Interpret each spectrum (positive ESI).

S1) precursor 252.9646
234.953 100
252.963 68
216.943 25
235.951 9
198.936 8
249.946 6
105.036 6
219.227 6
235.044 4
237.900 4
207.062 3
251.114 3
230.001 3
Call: Likely inorganic or metal-containing ion. Estimated probability 0.80. RT = 1.2 min

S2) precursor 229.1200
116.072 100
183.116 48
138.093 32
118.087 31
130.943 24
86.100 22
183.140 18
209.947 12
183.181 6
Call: Best ion formula, uncertain: C10H17N2O4+. Estimated probability 0.58. RT = 1.3 min.
Possible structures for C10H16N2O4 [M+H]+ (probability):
  Pyroglutamylvaline, CC(C)C(NC(=O)C1CCC(=O)N1)C(=O)O: 0.44
  not listed: 0.56
Fragment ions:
  m/z 116.072 C5H10NO2+ (loss of C5H7NO2)
  m/z 118.087 C5H12NO2+ (loss of C5H5NO2)
  m/z 138.093 C8H12NO+ (loss of C2H5NO3)

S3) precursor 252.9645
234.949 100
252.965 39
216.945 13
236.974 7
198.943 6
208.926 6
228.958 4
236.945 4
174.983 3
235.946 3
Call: Likely inorganic or metal-containing ion. Estimated probability 0.80. RT = 1.3 min

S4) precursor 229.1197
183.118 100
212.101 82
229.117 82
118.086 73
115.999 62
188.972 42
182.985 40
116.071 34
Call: Ion formula C10H17N2O4+; adduct and structure open. This scan alone may not settle the call. RT = 1.3 min

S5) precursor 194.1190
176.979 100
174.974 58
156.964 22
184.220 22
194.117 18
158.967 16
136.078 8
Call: Likely inorganic or metal-containing ion. This scan alone may not settle the call. Estimated probability 0.78. RT = 1.3 min

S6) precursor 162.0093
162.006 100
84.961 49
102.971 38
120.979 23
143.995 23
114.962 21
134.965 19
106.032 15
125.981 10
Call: Likely inorganic or metal-containing ion. Estimated probability 0.80. RT = 1.4 min

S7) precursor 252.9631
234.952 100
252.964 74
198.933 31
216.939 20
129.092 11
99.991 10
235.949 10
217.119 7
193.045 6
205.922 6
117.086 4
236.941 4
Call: Likely inorganic or metal-containing ion. Estimated probability 0.80. RT = 1.4 min

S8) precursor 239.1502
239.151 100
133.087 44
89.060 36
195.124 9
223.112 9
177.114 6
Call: Tentatively pentaethylene glycol, OCCOCCOCCOCCOCCO (C10H22O6, [M+H]+). Estimated probability 0.58. RT = 1.4 min.
Possible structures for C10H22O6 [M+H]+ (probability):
  pentaethylene glycol, OCCOCCOCCOCCOCCO: 0.58
  not listed: 0.42
Fragment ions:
  m/z 89.060 C4H9O2+ (loss of C6H14O4)
  m/z 133.087 C6H13O3+ (loss of C4H10O3)
  m/z 177.114 C8H17O4+ (loss of C2H6O2)
  m/z 195.124 C8H19O5+ (loss of C2H4O)
  m/z 239.151 C10H23O6+ precursor

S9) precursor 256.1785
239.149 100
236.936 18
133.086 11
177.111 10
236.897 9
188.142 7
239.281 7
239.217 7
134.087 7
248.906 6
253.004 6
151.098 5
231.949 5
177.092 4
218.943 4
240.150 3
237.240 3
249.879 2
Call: Likely pentaethylene glycol, OCCOCCOCCOCCOCCO (C10H22O6, [M+NH4]+). This scan alone may not settle the call. Estimated probability 0.75. RT = 1.4 min.
Possible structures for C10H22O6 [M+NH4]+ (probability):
  pentaethylene glycol, OCCOCCOCCOCCOCCO: 0.75
  not listed: 0.25
Fragment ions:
  m/z 133.086 C6H13O3+ (piece *CCOCCOCCO)
  m/z 151.098 C6H15O4+ (piece *OCCOCCOCCO)
  m/z 177.111 C8H17O4+ (piece *CCOCCOCCOCCO)
  m/z 239.149 C10H23O6+ (loss of NH3)

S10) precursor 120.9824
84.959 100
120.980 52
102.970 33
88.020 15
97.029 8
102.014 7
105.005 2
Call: Likely inorganic or metal-containing ion. This scan alone may not settle the call. Estimated probability 0.64. RT = 1.4 min

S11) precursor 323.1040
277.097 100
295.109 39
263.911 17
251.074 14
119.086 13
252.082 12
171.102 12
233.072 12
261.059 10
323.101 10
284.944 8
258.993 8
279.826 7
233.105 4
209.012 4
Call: Best ion formula, uncertain: C18H15N2O4+. This scan alone may not settle the call. Estimated probability 0.72. RT = 1.4 min.
Possible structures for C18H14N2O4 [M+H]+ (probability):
  CC(C(=O)O)N1C(=O)c2ccccc2N2C(=O)c3ccccc3C21 (in silico): 0.12
  not listed: 0.88
Fragment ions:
  m/z 233.072 C15H9N2O+ (loss of C3H6O3)
  m/z 277.097 C17H13N2O2+ (loss of CH2O2)
  m/z 295.109 C17H15N2O3+ (loss of CO)
  m/z 323.101 C18H15N2O4+ precursor

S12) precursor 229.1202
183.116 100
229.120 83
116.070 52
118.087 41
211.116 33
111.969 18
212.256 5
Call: Ion formula C10H17N2O4+; adduct and structure open. This scan alone may not settle the call. RT = 1.4 min

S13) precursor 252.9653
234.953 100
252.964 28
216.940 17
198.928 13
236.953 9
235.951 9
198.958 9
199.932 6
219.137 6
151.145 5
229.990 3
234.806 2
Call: Likely inorganic or metal-containing ion. Estimated probability 0.80. RT = 1.4 min

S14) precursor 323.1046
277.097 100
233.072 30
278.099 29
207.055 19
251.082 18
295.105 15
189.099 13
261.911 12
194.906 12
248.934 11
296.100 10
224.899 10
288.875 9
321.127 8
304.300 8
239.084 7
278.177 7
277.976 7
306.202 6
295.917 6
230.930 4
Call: Best ion formula, uncertain: C18H15N2O4+. This scan alone may not settle the call. Estimated probability 0.74. RT = 1.4 min.
Fragment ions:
  m/z 207.055 C13H7N2O+ (loss of C5H8O3)
  m/z 233.072 C15H9N2O+ (loss of C3H6O3)
  m/z 239.084 C14H11N2O2+ (loss of C4H4O2)
  m/z 251.082 C15H11N2O2+ (loss of C3H4O2)
  m/z 277.097 C17H13N2O2+ (loss of CH2O2)
  m/z 295.105 C17H15N2O3+ (loss of CO)

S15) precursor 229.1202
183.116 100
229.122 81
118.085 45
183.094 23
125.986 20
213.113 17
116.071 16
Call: Mass differences fit CH2O2 to 183.116. Low-mass fragments fit 116.071 C5H10NO2+. RT = 1.5 min

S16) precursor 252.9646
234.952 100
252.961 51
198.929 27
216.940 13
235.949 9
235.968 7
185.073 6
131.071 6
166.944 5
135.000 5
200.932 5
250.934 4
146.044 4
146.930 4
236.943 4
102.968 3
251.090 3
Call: Likely inorganic or metal-containing ion. Estimated probability 0.80. RT = 1.5 min

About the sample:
Source: Homo sapiens
MS platform: maXis
Sample metadata: extract: ethanol-water 1:1; material: facial skin swab; clinical group: healthy; method: C18 reverse phase, ESI positive, maXis
Data set: Shiseido skin samples
Keywords: skin, beauty products
